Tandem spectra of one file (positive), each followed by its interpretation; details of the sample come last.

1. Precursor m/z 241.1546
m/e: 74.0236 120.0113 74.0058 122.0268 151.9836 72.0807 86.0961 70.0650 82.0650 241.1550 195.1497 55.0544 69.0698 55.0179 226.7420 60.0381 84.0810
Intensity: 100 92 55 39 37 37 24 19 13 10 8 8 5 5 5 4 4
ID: Tentative composition C12H21N2O3+. Much of the strong signal is not assigned to this ion. The spectrum may be mixed. RT 13.5 min. Energy setting: 50.

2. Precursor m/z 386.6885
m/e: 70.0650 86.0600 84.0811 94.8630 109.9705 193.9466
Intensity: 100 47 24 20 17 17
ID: Low-mass fragments fit 86.0600 C4H8NO+, 84.0811 C5H10N+, 70.0650 C4H8N+. Possible markers: 84.0811 (lysine or pipecolate immonium), 70.0650 (proline immonium). RT 14.0 min. Energy setting: 50.

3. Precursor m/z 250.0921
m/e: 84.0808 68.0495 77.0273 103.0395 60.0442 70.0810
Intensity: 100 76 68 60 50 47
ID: Tentative composition C9H16NO7+. A better scan would help confirm this. Estimated probability 0.83. RT 13.5 min. Energy setting: 50.
Structure candidates, most likely first: Neuraminic acid, NC1C(O)CC(O)(C(=O)O)OC1C(O)C(O)CO as [M+H-H2O]+: 0.30; NC1C(O)C=C(C(=O)O)OC1C(O)C(O)CO as [M+H]+: 0.03; not listed: 0.67
Peaks: m/z 103.0395 C4H7O3+; m/z 84.0808 C5H10N+; m/z 68.0495 C4H6N+; m/z 60.0442 C2H6NO+

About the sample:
Species: Escherichia coli
Mass spectrometer: Thermo Orbitrap Exploris 240
Material: culture supernatant
Time: 0 h
Strain: clinical isolate
Treatment: untreated growth control
Project: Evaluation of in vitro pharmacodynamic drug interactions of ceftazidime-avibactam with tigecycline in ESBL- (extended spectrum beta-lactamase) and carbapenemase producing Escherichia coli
